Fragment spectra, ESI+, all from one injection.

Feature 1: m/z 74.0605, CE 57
74.0606, 100 precursor; 57.0704, 20; 57.0342, 29 C3H5O+ (loss of NH3)
56.0501, 93 C3H6N+ (loss of H2O); 53.2654, 6
Interpretation: Tentative composition C3H8NO+. Confidence 0.89. The spectrum may be mixed. Elutes at 3.3 min.
Chance of each structure for C3H7NO [M+H]+: 2-aminoprop-2-en-1-ol, C=C(N)CO: 0.15; N-Methylacetamide, CNC(C)=O: 0.11; Propanamide, CCC(N)=O: 0.09; 3-aminoprop-2-en-1-ol, NC=CCO: 0.08; Aminoacetone, CC(=O)CN: 0.07; not listed: 0.50

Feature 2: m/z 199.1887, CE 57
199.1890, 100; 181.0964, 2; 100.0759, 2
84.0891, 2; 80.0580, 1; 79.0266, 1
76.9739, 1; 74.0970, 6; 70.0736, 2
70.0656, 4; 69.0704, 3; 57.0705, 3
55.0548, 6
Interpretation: Likely Azacyclotridecan-2-one, O=C1CCCCCCCCCCCN1 (C12H23NO, [M+H]+). What was isolated is the M+1 isotope of that ion. Confidence 0.72. Elutes at 3.3 min.

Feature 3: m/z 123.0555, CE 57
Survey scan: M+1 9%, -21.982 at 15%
123.0555, 100 precursor; 96.0448, 24 C5H6NO+ (loss of HCN); 80.0499, 51 C5H6N+ (loss of HNCO)
53.0392, 5 C4H5+ (loss of C2H2N2O)
Interpretation: Likely Nicotinamide, NC(=O)c1cccnc1 (C6H6N2O, [M+H]+). Confidence 0.89. Elutes at 3.3 min.
Chance of each structure for C6H6N2O [M+H]+: Nicotinamide, NC(=O)c1cccnc1: 0.89; Isonicotinamide, NC(=O)c1ccncc1: 0.04; not listed: 0.07

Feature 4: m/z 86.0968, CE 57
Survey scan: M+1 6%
86.0969, 100 precursor; 80.0242, 1; 69.0704, 22 C5H9+ (loss of NH3)
69.0340, 20; 68.0500, 3; 58.0714, 1
58.0658, 3 C3H8N+ (loss of C2H4); 57.0578, 9; 56.0500, 6 C3H6N+ (loss of C2H6)
Interpretation: Likely formula C5H11N ([M+H]+, ion C5H12N+). Confidence 0.79. Elutes at 3.4 min.
Chance of each structure for C5H11N [M+H]+: pentan-2-imine, CCCC(C)=N: 0.15; Piperidine, C1CCNCC1: 0.10; not listed: 0.75

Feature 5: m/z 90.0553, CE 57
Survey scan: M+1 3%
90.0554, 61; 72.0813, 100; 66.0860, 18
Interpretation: Ion formula C3H8NO2+; adduct and structure open. A better scan would help confirm this. Elutes at 3.4 min.

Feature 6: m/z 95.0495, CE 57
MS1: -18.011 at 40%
95.0497, 100 precursor; 77.0390, 7 C6H5+ phenyl; 67.0549, 6 C5H7+ (loss of CO)
53.0393, 17 C4H5+ (loss of C2H2O)
Interpretation: Likely Phenol, Oc1ccccc1 (C6H6O, [M+H]+). Confidence 0.73. Elutes at 3.4 min.
Chance of each structure for C6H6O [M+H]+: Phenol, Oc1ccccc1: 0.73; not listed: 0.27

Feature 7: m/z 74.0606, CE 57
74.0606, 100 precursor; 59.8013, 6; 57.0707, 11
57.0340, 25 C3H5O+ (loss of NH3); 56.0501, 82 C3H6N+ (loss of H2O); 52.7605, 5
Interpretation: Tentative composition C3H8NO+. Confidence 0.89. The spectrum may be mixed. Elutes at 3.4 min.
Chance of each structure for C3H7NO [M+H]+: 2-aminoprop-2-en-1-ol, C=C(N)CO: 0.15; N-Methylacetamide, CNC(C)=O: 0.11; Propanamide, CCC(N)=O: 0.09; 3-aminoprop-2-en-1-ol, NC=CCO: 0.08; Aminoacetone, CC(=O)CN: 0.07; not listed: 0.50

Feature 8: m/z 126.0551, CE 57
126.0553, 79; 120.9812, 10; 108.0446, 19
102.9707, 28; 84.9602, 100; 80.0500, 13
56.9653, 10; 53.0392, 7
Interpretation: Ion formula C6H8NO2+; adduct and structure open. Some main peaks are unassigned, so the spectrum may be mixed. The spectrum may be mixed. Elutes at 3.4 min.

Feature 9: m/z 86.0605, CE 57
86.0605, 100 precursor; 72.0688, 1; 69.0704, 21
69.0341, 17 C4H5O+ (loss of NH3); 68.0497, 1 C4H6N+ (loss of H2O); 58.0658, 2 C3H8N+ (loss of CO)
57.0578, 6; 56.9180, 1; 56.0501, 4 C3H6N+ (loss of CH2O)
Interpretation: Likely formula C4H7NO ([M+H]+, ion C4H8NO+). Confidence 0.95. The spectrum may be mixed. Elutes at 3.4 min.
Chance of each structure: 2-Pyrrolidinone, OC1=NCCC1 as [M+H]+: 0.12; gamma-Aminobutyric acid, NCCCC(=O)O as [M+H-H2O]+: 0.04; not listed: 0.84

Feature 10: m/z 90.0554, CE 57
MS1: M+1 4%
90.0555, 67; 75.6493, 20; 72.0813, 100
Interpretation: Ion formula C3H8NO2+; adduct and structure open. A better scan would help confirm this. Some main peaks are unassigned, so the spectrum may be mixed. Elutes at 3.4 min.

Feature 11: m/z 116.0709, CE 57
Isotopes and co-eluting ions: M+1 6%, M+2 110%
116.0707, 12 precursor; 70.0657, 100 C4H8N+ (loss of CH2O2)
Interpretation: Ion formula C5H10NO2+; adduct and structure open. Possibly formed in the source. Confidence 1.00. Elutes at 3.4 min.

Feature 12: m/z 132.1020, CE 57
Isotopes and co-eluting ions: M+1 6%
86.0969, 100 C5H12N+ (loss of CH2O2); 69.0703, 7 C5H9+ (loss of CH5NO2)
Interpretation: [M+H]+ of C6H13NO2; a weak lead is Isoleucine, CCC(C)C(N)C(=O)O or something close to it. Confidence 0.53. Elutes at 3.5 min.
Chance of each structure for C6H13NO2 [M+H]+: Isoleucine, CCC(C)C(N)C(=O)O: 0.53; Leucine, CC(C)CC(N)C(=O)O: 0.09; Norleucine, CCCCC(N)C(=O)O: 0.03; not listed: 0.35

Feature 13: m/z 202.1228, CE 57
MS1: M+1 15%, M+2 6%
202.1230, 100 precursor; 174.0915, 63 C11H12NO+ (loss of C2H4); 173.0840, 5
162.0596, 4; 159.0684, 8 C10H9NO+•; 146.0966, 6 C10H12N+ (loss of C3H4O)
145.0894, 6; 131.0735, 8 C9H9N+•; 130.0659, 5 C9H8N+ (loss of C4H8O)
116.1450, 4; 75.8996, 3; 73.9048, 4
Interpretation: Tentatively 6-ethoxy-2,4-dimethylquinoline, CCOc1ccc2nc(C)cc(C)c2c1 (C13H15NO, [M+H]+). Confidence 0.66. Elutes at 3.5 min.
Chance of each structure for C13H15NO [M+H]+: 6-ethoxy-2,4-dimethylquinoline, CCOc1ccc2nc(C)cc(C)c2c1: 0.66; not listed: 0.34

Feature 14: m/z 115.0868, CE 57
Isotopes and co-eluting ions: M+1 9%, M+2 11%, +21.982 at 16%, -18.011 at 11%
115.0869, 9 precursor; 70.0657, 100 C4H8N+ (loss of CH3NO); 65.8179, 6
65.4882, 5; 58.2152, 6
Interpretation: Likely formula C5H10N2O ([M+H]+, ion C5H11N2O+). Class: Carboxylic acids and derivatives. A better scan would help confirm this. Confidence 0.83. Elutes at 3.5 min.
Chance of each structure: 3-aminopiperidin-2-one, NC1CCCNC1=O as [M+H]+: 0.33; prolinamide, NC(=O)C1CCCN1 as [M+H]+: 0.05; Ornithine, NCCCC(N)C(=O)O as [M+H-H2O]+: 0.05; not listed: 0.57

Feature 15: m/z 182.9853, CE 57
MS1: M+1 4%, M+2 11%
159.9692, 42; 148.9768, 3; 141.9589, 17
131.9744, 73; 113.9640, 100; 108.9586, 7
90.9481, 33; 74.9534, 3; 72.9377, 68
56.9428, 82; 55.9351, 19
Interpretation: Likely inorganic or metal-containing ion. Confidence 0.80. Elutes at 3.6 min.

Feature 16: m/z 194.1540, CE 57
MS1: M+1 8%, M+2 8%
194.1542, 100 precursor; 188.9247, 8; 170.9139, 2
135.0442, 3; 125.1561, 1; 107.0496, 2 C7H7O+ (loss of C5H13N)
98.0601, 2 C5H8NO+ (loss of C7H12); 96.0273, 1; 95.0496, 1 C6H7O+ (loss of C6H13N)
93.0704, 2 C7H9+; 91.0546, 2 C7H7+; 84.0812, 2 C5H10N+
84.0445, 2 C4H6NO+; 81.0703, 3 C6H9+; 79.0547, 2 C6H7+
76.0633, 1; 70.0657, 3 C4H8N+; 67.0583, 1
67.0546, 4 C5H7+; 56.0499, 1 C3H6N+; 55.0548, 1 C4H7+
55.0184, 1 C3H3O+
Interpretation: Ion formula C12H20NO+; adduct and structure open. Confidence 0.99. Elutes at 3.6 min.

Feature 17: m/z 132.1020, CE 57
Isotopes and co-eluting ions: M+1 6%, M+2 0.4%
86.0969, 100 C5H12N+ (loss of CH2O2); 69.0705, 7 C5H9+ (loss of CH5NO2)
Interpretation: [M+H]+ of C6H13NO2; a weak lead is Isoleucine, CCC(C)C(N)C(=O)O or something close to it. Confidence 0.53. Elutes at 3.6 min.
Chance of each structure for C6H13NO2 [M+H]+: Isoleucine, CCC(C)C(N)C(=O)O: 0.53; Leucine, CC(C)CC(N)C(=O)O: 0.09; Norleucine, CCCCC(N)C(=O)O: 0.03; not listed: 0.35

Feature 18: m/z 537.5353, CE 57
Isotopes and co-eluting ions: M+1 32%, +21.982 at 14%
537.5364, 26 precursor; 299.3059, 36 C18H39N2O+; 282.2791, 100 C18H36NO+
281.2950, 28 C18H37N2+; 57.0705, 6 C4H9+
Interpretation: [M+H]+ of C34H68N2O2; probably N-[2-(hexadecanoylamino)ethyl]hexadecanamide, CCCCCCCCCCCCCCCC(=O)NCCNC(=O)CCCCCCCCCCCCCCC or a near isomer. Confidence 0.73. Elutes at 3.6 min.
Chance of each structure for C34H68N2O2 [M+H]+: N-[2-(hexadecanoylamino)ethyl]hexadecanamide, CCCCCCCCCCCCCCCC(=O)NCCNC(=O)CCCCCCCCCCCCCCC: 0.73; 2-hexyl-N-[2-(2-hexyldecanoylamino)ethyl]decanamide, CCCCCCCCC(CCCCCC)C(=O)NCCNC(=O)C(CCCCCC)CCCCCCCC: 0.04; not listed: 0.23

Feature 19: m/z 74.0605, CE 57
74.0606, 100 precursor; 57.0705, 29; 57.0341, 29 C3H5O+ (loss of NH3)
56.0500, 69 C3H6N+ (loss of H2O)
Interpretation: Tentative composition C3H8NO+. Confidence 0.89. The spectrum may be mixed. Elutes at 3.6 min.
Chance of each structure for C3H7NO [M+H]+: 2-aminoprop-2-en-1-ol, C=C(N)CO: 0.15; N-Methylacetamide, CNC(C)=O: 0.11; Propanamide, CCC(N)=O: 0.09; 3-aminoprop-2-en-1-ol, NC=CCO: 0.08; Aminoacetone, CC(=O)CN: 0.07; not listed: 0.50

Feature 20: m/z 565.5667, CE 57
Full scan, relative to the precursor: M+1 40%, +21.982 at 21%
565.5670, 47 precursor; 327.3355, 30; 310.3104, 88 C20H40NO+
309.3253, 32; 299.3060, 38 C18H39N2O+; 282.2790, 100 C18H36NO+
281.2949, 28; 212.9346, 8; 182.0660, 7
92.0605, 7; 57.0705, 11 C4H9+
Interpretation: [M+H]+ of C36H72N2O2; probably N-[2-(hexadecanoylamino)ethyl]octadecanamide, CCCCCCCCCCCCCCCCCC(=O)NCCNC(=O)CCCCCCCCCCCCCCC or a near isomer. Confidence 0.73. Elutes at 3.7 min.
Chance of each structure for C36H72N2O2 [M+H]+: N-[2-(hexadecanoylamino)ethyl]octadecanamide, CCCCCCCCCCCCCCCCCC(=O)NCCNC(=O)CCCCCCCCCCCCCCC: 0.73; not listed: 0.27

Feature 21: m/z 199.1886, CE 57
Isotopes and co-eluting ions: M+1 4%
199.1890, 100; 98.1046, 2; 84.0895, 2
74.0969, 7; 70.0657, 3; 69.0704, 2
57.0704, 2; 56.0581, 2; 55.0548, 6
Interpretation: Likely Azacyclotridecan-2-one, O=C1CCCCCCCCCCCN1 (C12H23NO, [M+H]+). What was isolated is the M+1 isotope of that ion. Confidence 0.72. Elutes at 3.7 min.

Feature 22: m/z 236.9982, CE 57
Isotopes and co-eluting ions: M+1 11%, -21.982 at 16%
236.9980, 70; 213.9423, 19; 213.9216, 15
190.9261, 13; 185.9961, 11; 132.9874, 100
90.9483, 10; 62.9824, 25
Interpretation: Likely inorganic or metal-containing ion. Confidence 0.80. Elutes at 3.7 min.

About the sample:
Mass spectrometer: Thermo Q Exactive HF hybrid Orbitrap
This injection: material: bacterial growth medium; medium: Brain Heart Infusion; run type: medium control; dose: 20 µM; sample source: bacterial growth media; chromatography: HILIC; ACQUITY UPLC BEH Amide (150 x 2.1mm,1.7um)
Dataset: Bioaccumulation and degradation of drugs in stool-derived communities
